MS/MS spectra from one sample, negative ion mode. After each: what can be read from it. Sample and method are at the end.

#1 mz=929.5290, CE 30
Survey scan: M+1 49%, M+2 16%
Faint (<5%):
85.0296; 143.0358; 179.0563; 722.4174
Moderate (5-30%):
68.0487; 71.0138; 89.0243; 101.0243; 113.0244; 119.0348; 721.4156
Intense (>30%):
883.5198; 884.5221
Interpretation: Losses from the precursor: CH2O2 to 883.5198. RT 12.8 min.

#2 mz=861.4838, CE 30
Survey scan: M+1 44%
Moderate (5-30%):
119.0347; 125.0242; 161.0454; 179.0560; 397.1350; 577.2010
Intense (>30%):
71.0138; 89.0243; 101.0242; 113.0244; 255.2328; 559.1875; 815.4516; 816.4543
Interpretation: No annotation. RT 12.9 min.

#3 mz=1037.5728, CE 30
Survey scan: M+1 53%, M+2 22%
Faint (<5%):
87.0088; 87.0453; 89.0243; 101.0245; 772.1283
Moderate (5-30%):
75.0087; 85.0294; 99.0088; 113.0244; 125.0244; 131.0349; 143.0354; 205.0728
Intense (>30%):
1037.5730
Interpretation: No confident match or formula. RT 12.3 min.

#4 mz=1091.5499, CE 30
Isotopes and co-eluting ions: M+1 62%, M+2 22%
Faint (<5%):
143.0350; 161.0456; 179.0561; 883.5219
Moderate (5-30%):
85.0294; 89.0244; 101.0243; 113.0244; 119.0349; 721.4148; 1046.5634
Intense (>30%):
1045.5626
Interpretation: No annotation. RT 12.5 min.

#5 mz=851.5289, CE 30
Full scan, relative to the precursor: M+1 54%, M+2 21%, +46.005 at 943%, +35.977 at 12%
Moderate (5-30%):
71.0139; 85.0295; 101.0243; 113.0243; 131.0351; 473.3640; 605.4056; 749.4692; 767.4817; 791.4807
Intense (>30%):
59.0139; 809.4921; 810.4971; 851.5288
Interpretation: No confident match or formula. RT 12.4 min.

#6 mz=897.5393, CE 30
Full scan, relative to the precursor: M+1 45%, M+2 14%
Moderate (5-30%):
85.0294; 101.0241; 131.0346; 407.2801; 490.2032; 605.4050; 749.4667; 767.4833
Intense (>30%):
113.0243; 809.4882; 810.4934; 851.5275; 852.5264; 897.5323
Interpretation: No confident match or formula. RT 12.3 min.

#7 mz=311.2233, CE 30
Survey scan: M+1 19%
Faint (<5%):
79.9574; 141.1277 [C9H17O- (C9H14O3 lost)]; 159.9840; 231.2098; 247.7767; 282.9218
Moderate (5-30%):
121.1019 [C9H13- (C9H18O4 lost)]; 171.1028 [C9H15O3- (C9H16O lost)]; 185.1181 [C10H17O3- (C8H14O lost)]; 221.1549 [C14H21O2- (C4H10O2 lost)]; 239.1652 [C14H23O3- (C4H8O lost)]; 275.2014 [C18H27O2- (2 H2O lost)]; 293.2121 [C18H29O3- (H2O lost)]
Intense (>30%):
311.2227 [C18H31O4- (precursor)]
Interpretation: A weak lead: FA 18:2;O2, C18H32O4, [M-H]-. Confidence 0.74. RT 12.0 min.

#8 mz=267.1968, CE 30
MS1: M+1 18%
Faint (<5%):
196.1423
Moderate (5-30%):
249.1857 [C16H25O2- (H2O lost)]
Intense (>30%):
195.1391 [C12H19O2- (C4H8O lost)]; 267.1965 [C16H27O3- (precursor)]
Interpretation: A weak lead: FA 16:2;O, C16H28O3, [M-H]-. Confidence 0.60. RT 12.7 min.

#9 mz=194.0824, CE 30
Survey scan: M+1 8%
Faint (<5%):
164.0843; 179.0589 [C9H9NO3-•]
Intense (>30%):
194.0822 [C10H12NO3- (precursor)]
Interpretation: Likely formula C10H13NO3 ([M-H]-, ion C10H12NO3-). Confidence 0.86. RT 12.7 min.

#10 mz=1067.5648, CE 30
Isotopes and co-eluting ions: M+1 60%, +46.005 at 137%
Faint (<5%):
75.0087 [C2H3O3-]; 87.0087 [C3H3O3-]; 89.0244 [C3H5O3-]; 115.0399 [C5H7O3-]; 125.0244 [C6H5O3-]; 131.0348 [C5H7O4-]; 143.0349 [C6H7O4-]; 163.0612 [C6H11O5-]; 205.0715 [C8H13O6-]
Moderate (5-30%):
85.0295 [C4H5O2-]; 99.0088 [C4H3O3-]; 101.0243 [C4H5O3-]; 113.0244 [C5H5O3-]
Intense (>30%):
1067.5640 [C51H87O23- (precursor)]
Interpretation: Likely formula C51H88O23 ([M-H]-, ion C51H87O23-). This ion alone may not settle the call. Confidence 0.70. RT 12.2 min.

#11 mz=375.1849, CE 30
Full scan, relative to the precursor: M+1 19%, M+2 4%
Faint (<5%):
295.2280 [C18H31O3- (SO3 lost)]
Intense (>30%):
96.9600 [HO4S-]; 375.1847 [C18H31O6S- (precursor)]
Interpretation: Likely formula C18H32O6S ([M-H]-, ion C18H31O6S-). Confidence 0.71. RT 12.2 min.

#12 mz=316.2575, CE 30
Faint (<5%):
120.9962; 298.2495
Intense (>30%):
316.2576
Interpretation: Best ion formula, uncertain: C18H35O4-. The selected precursor is its M+1 isotope peak. RT 12.3 min.

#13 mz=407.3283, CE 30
Faint (<5%):
101.9478; 171.1549; 226.0231
Moderate (5-30%):
289.2180 [C19H29O2- (C5H14N2O lost)]; 343.2643 [C23H35O2- (CH8N2O lost)]; 345.2805 [C23H37O2- (CH6N2O lost)]; 363.2914 [C23H39O3- (CH4N2 lost)]; 389.2674
Intense (>30%):
145.0981 [C6H13N2O2-]; 407.3274 [C24H43N2O3- (precursor)]
Interpretation: Likely formula C24H44N2O3 ([M-H]-, ion C24H43N2O3-). Confidence 0.85. The spectrum may be mixed. RT 12.6 min.

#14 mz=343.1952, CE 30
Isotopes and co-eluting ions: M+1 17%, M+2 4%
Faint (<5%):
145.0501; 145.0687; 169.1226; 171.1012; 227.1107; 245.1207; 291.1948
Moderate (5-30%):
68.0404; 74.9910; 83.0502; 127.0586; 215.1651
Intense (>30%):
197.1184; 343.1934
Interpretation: Candidate ion formulas, none certain: C18H31O4S-, score 0.68. If right, neutral C18H32O4S, [M-H]-. Under C18H31O4S-: assigned ions: 245.1207 C12H21O3S-, 227.1107 C12H19O2S-, 215.1651 C12H23O3-, 197.1184 C11H17O3-, 169.1226 C10H17O2-, 145.0687 C7H13OS-, 145.0501 C6H9O4-, 127.0586 C7H11S-, 83.0502 C5H7O-, 74.9910 C2H3OS-. RT 12.6 min.

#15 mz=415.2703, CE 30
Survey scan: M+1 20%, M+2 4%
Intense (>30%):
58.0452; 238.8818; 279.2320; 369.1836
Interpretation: Composition C22H39O7-; not identified further. RT 12.8 min.

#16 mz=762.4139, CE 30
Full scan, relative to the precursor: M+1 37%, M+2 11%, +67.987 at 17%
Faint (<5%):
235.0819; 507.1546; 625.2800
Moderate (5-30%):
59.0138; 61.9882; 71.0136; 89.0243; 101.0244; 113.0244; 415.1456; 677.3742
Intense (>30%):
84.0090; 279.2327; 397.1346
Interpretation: Unknown. RT 12.9 min.

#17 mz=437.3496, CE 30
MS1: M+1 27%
Faint (<5%):
78.9588; 112.0879 [C5H10N3-]; 156.0781 [C6H10N3O2-]; 196.0380; 391.2833; 396.3317; 420.3236
Moderate (5-30%):
173.1043 [C6H13N4O2-]; 351.3383 [C22H43N2O- (C2H2N2O2 lost)]; 395.3279 [C23H43N2O3- (CH2N2 lost)]
Intense (>30%):
131.0825 [C5H11N2O2-]; 241.2173 [C15H29O2- (C9H16N4O lost)]; 437.3496 [C24H45N4O3- (precursor)]
Interpretation: Likely the lipid FA 18:1 amide of arginine (C24H46N4O3, [M-H]-). Confidence 0.70. RT 12.9 min.

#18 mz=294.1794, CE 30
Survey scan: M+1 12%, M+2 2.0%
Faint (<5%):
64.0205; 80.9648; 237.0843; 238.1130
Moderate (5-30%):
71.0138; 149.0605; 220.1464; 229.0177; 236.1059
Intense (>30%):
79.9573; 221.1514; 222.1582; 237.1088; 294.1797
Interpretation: Composition C17H25O4-; not identified further. The selected precursor is its M+1 isotope peak. RT 12.4 min.

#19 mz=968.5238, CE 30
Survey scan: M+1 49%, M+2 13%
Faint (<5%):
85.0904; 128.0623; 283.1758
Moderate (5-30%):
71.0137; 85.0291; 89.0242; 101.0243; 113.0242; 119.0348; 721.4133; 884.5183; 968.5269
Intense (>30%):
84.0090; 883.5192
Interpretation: Unknown. RT 12.8 min.

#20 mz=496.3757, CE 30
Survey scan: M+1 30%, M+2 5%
Faint (<5%):
58.0296 [C2H4NO-]; 96.9599; 141.1034 [C7H13N2O-]; 280.2651 [C18H34NO-]; 410.3461; 467.3689; 478.3667 [C27H48N3O4- (H2O lost)]
Moderate (5-30%):
73.0406 [C2H5N2O-]; 145.0980 [C6H13N2O2-]; 158.1297 [C7H16N3O-]; 422.3749 [C25H48N3O2- (C2H2O3 lost)]; 466.3648 [C26H48N3O4- (CH2O lost)]
Intense (>30%):
409.3430 [C24H45N2O3- (C3H5NO2 lost)]; 496.3759 [C27H50N3O5- (precursor)]
Interpretation: Best ion formula, uncertain: C27H50N3O5-. Confidence 0.79. RT 12.9 min.

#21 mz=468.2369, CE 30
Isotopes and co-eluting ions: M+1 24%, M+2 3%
Faint (<5%):
381.2475
Moderate (5-30%):
78.9590 [O3P-]; 96.9601
Intense (>30%):
152.9958 [C3H6O5P-]; 381.2047 [C17H34O7P- (C3H5NO2 lost)]; 468.2403 [C20H39NO9P- (precursor)]
Interpretation: Likely the lipid LPS 14:0 (C20H40NO9P, [M-H]-). Confidence 0.86. RT 12.6 min.

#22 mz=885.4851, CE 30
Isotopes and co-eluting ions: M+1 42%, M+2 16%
Moderate (5-30%):
113.0244 [C5H5O3-]; 119.0350 [C4H7O4-]; 125.0242 [C6H5O3-]; 161.0457 [C6H9O5-]; 179.0557 [C6H11O6-]; 279.2333 [C18H31O2-]; 397.1353 [C15H25O12-]; 577.1974
Intense (>30%):
71.0138 [C3H3O2-]; 89.0245 [C3H5O3-]; 101.0243 [C4H5O3-]; 559.1885 [C21H35O17-]; 839.4772 [C44H71O15- (CH2O2 lost)]; 840.4794
Interpretation: Best ion formula, uncertain: C45H73O17-. Confidence 0.88. RT 12.7 min.

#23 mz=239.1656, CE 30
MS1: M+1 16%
Faint (<5%):
168.1112; 171.8679
Moderate (5-30%):
59.0139 [C2H3O2- (C12H20O lost)]; 69.0254; 69.0291; 91.0223; 149.0970 [C10H13O- (C4H10O2 lost)]; 221.1554 [C14H21O2- (H2O lost)]
Intense (>30%):
167.1077 [C10H15O2- (C4H8O lost)]; 223.0287; 239.1655 [C14H23O3- (precursor)]
Interpretation: A weak lead: FA 14:2;O, C14H24O3, [M-H]-. Confidence 0.57. RT 12.1 min.

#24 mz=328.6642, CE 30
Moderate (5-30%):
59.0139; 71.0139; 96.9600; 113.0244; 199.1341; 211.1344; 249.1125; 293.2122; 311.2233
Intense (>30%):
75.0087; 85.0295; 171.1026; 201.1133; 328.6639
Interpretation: No confident match or formula. The spectrum may be mixed. RT 12.1 min.

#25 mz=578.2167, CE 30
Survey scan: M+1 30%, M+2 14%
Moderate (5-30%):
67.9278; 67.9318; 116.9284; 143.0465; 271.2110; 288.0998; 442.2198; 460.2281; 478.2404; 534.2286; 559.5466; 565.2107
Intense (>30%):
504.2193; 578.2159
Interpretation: Losses from the precursor: CO2 to 534.2286. RT 13.0 min.

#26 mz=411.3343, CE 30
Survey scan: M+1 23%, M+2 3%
Faint (<5%):
67.8908; 112.0876 [C5H10N3-]; 156.0779 [C6H10N3O2-]; 254.2494 [C16H32NO- (C6H11N3O2 lost)]; 370.3156; 394.3080
Moderate (5-30%):
173.1042 [C6H13N4O2-]; 325.3224 [C20H41N2O- (C2H2N2O2 lost)]; 369.3118 [C21H41N2O3- (CH2N2 lost)]
Intense (>30%):
131.0824 [C5H11N2O2-]; 411.3336 [C22H43N4O3- (precursor)]
Interpretation: [M-H]- of C22H44N4O3; a weak lead is C16:0 N-Acyl Arginine, CCCCCCCCCCCCCCCC(=O)NC(CCCN=C(N)N)C(=O)O or something close to it. Class: Carboxylic acids and derivatives. Confidence 0.65. RT 12.8 min.
Ranked candidates for C22H44N4O3 [M-H]-: C16:0 N-Acyl Arginine, CCCCCCCCCCCCCCCC(=O)NC(CCCN=C(N)N)C(=O)O: 0.36 | something else: 0.64

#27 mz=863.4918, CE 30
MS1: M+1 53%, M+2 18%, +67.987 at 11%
Moderate (5-30%):
71.0137 [C3H3O2-]; 99.0092 [C4H3O3-]; 113.0248 [C5H5O3-]; 167.0205 [C4H7O7-]; 198.8857; 338.9923; 573.6843
Intense (>30%):
510.2919; 772.7444; 795.4705; 863.4862 [C43H72N2NaO14- (precursor)]
Interpretation: Best ion formula, uncertain: C43H72N2NaO14-. This ion alone may not settle the call. Confidence 0.68. RT 12.0 min.

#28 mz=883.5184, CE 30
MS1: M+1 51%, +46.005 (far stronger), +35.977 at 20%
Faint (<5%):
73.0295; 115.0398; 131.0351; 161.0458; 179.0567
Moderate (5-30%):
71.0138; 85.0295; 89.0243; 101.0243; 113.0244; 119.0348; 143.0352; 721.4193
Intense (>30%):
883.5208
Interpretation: No annotation. RT 12.8 min.

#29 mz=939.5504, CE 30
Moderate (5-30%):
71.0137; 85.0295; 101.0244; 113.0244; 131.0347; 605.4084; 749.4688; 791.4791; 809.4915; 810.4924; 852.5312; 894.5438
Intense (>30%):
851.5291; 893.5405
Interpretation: No confident match or formula. RT 12.7 min.

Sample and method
MS platform: Thermo Scientific Q Exactive Plus
